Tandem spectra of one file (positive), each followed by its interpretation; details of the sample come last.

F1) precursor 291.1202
81.070   4% <C6H9+>
83.049   5% <C5H7O+>
83.086   4% <C6H11+>
95.086   6% <C7H11+>
97.065   5% <C6H9O+>
99.044   4% <C5H7O2+>
101.060   20% <C5H9O2+>
107.086   5% <C8H11+>
109.065   4% <C7H9O+>
111.044   4% <C6H7O2+>
111.080   5% <C7H11O+>
117.055   4% <C5H9O3+>
121.101   9% <C9H13+>
123.080   7%
125.060   3% <C7H9O2+>
135.116   3% <C10H15+>
137.096   3% <C9H13O+>
155.071   4% <C8H11O3+>
163.075   6% <C10H11O2+>
231.101   10% <C14H15O3+ (loss of H5NaO2)>
233.080   4%
233.116   3% <C14H17O3+ (loss of H3NaO2)>
245.069   4%
245.115   3% <C13H18NaO3+ (loss of CH2O2)>
259.115   5%
273.110   6% <C14H18NaO4+ (loss of H2O)>
273.148   9%
291.120   100% <precursor>
Annotation: Best ion formula, uncertain: C14H20NaO5+. tR 380 s.
Candidates for C14H20O5 [M+Na]+, with the chance of each: CCCCCc1oc(CCC(=O)O)c(C(=O)O)c1C: 20%; other: 80%

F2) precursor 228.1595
85.065   4%
90.947   4%
105.935   11%
107.085   5% <C8H11+>
109.065   4%
109.101   7% <C8H13+>
113.060   100% <C6H9O2+>
119.085   6% <C9H11+>
123.080   7%
123.117   6% <C9H15+>
123.945   8%
128.951   27%
135.080   6% <C9H11O+ (loss of C3H11NO2)>
135.945   7%
141.958   4%
146.961   18%
147.117   27% <C11H15+ (loss of CH7NO3)>
151.112   45% <C10H15O+ (loss of C2H7NO2)>
153.956   4%
163.940   60%
165.127   7% <C11H17O+ (loss of CH5NO2)>
169.977   5%
175.112   12% <C12H15O+ (loss of 2 H2O + NH3)>
181.951   31%
186.956   34%
193.122   32% <C12H17O2+ (loss of H2O + NH3)>
204.967   7%
211.133   33% <C12H19O3+ (loss of NH3)>
Annotation: Likely formula C12H18O3 ([M+NH4]+, ion C12H22NO3+). tR 379 s.

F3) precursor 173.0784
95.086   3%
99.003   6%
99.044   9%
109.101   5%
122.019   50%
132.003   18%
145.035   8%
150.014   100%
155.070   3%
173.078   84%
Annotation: Best ion formula, uncertain: C6H14NaO4+. The call may need more than this one scan. Much of the strong signal is not assigned to this ion. tR 381 s.

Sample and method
Acquired on: Q Exactive
Run type: blank
Project: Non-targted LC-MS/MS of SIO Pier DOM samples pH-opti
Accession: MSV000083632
